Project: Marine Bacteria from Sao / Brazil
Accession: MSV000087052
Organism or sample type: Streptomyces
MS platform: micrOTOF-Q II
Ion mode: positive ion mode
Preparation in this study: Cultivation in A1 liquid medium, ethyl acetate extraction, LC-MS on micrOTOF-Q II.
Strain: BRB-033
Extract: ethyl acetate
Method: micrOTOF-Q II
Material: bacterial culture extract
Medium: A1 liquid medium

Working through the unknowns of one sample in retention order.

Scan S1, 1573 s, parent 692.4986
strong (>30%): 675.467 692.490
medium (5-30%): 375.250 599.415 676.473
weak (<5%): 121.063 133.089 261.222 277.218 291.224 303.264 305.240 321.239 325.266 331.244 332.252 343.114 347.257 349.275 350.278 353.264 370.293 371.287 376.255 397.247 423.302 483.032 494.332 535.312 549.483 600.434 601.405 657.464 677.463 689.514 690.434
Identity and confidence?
C36H70NO11+; most likely C36H66O11 as [M+NH4]+. No structure assigned.
Annotated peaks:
121.063 C8H9O+
261.222 C18H29O+
347.257 C22H35O3+
353.264 C21H37O4+
370.293 C21H40NO4+
375.250 C23H35O4+
535.312 C26H47O11+
599.415 C33H59O9+ (C3H11NO2 lost)
600.434 C29H62NO11+ (C7H8 lost)
675.467 C36H67O11+ (NH3 lost)
692.490 precursor
Possible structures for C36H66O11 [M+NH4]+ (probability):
CCCCCCCCCCc1ccc(OCCOCCOCCOCCOCCOCCOCCOCCOCCOCCO)cc1 (in silico), p=15%
not listed, p=85%

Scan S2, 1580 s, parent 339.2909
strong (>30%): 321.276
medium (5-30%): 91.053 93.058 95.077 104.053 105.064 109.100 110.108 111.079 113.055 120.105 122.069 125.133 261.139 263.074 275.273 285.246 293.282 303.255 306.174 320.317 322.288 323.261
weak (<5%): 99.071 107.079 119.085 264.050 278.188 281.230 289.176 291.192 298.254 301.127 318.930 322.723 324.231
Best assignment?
Best ion formula, uncertain: C21H39O3+.
Annotated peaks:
91.053 C7H7+
109.100 C8H13+
111.079 C7H11O+
119.085 C9H11+
125.133 C9H17+
275.273 C20H35+ (CH2O2 + H2O lost)
293.282 C20H37O+ (CH2O2 lost)
321.276 C21H37O2+ (H2O lost)

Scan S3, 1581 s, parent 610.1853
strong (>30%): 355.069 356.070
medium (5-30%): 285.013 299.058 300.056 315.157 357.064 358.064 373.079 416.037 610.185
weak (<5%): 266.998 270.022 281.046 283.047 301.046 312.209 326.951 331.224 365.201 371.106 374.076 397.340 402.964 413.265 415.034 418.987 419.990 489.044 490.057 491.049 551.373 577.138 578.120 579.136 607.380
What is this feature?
Reads as siloxane background ion.

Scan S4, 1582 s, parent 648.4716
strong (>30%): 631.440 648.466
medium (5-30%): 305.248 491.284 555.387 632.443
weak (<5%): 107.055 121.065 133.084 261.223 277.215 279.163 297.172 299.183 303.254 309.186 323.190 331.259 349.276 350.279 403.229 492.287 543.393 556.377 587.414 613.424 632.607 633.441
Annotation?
C34H66NO10+; most likely C34H62O10 as [M+NH4]+. No structure assigned.
Annotated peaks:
121.065 C8H9O+
277.215 C18H29O2+
299.183 C16H27O5+
305.248 C20H33O2+
491.284 C24H43O10+
555.387 C31H55O8+ (C3H11NO2 lost)
631.440 C34H63O10+ (NH3 lost)
648.466 precursor
Possible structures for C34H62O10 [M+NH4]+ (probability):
CCCCCCCCCCc1ccc(OCCOCCOCCOCCOCCOCCOCCOCCOCCO)cc1 (in silico), p=16%
CCC(C)(C)c1ccc(OCCOCCOCCOCCOCCOCCOCCOCCOCCO)c(C(C)(C)CC)c1, p=7%
not listed, p=77%

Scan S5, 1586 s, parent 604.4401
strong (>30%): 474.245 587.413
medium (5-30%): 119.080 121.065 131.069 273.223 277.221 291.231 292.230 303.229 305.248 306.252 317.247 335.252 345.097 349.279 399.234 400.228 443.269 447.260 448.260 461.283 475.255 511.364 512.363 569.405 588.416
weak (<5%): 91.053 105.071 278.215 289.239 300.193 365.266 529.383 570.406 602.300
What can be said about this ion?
C32H62NO9+; most likely C32H58O9 as [M+NH4]+. No structure assigned.
Annotated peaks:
121.065 C8H9O+
131.069 C6H11O3+
273.223 C19H29O+
291.231 C19H31O2+
300.193 C19H26NO2+
303.229 C20H31O2+
305.248 C20H33O2+
317.247 C21H33O2+
447.260 C22H39O9+
511.364 C29H51O7+ (C3H11NO2 lost)
569.405 C32H57O8+ (H2O + NH3 lost)
587.413 C32H59O9+ (NH3 lost)

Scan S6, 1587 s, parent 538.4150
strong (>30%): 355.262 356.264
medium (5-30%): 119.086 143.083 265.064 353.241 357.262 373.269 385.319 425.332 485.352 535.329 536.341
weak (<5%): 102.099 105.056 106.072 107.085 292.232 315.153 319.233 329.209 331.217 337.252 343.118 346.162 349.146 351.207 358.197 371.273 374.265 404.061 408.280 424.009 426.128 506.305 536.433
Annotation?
C31H56NO6+; most likely C31H52O6 as [M+NH4]+. No structure assigned. Much of the strong signal is not assigned to this ion.

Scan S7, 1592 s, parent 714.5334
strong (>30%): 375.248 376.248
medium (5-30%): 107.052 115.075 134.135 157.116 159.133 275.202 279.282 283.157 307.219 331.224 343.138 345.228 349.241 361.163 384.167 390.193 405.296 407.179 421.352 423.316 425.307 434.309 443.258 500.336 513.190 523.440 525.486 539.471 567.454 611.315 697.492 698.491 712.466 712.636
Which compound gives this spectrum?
Formula candidates: C43H72NO7+, score 0.08.

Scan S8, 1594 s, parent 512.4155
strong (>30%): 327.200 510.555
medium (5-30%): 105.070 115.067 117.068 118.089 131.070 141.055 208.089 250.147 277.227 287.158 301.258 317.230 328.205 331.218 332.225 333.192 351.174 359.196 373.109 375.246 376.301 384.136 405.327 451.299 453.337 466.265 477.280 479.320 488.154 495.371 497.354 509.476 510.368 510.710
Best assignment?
By mass alone: 105.070 C8H9+.
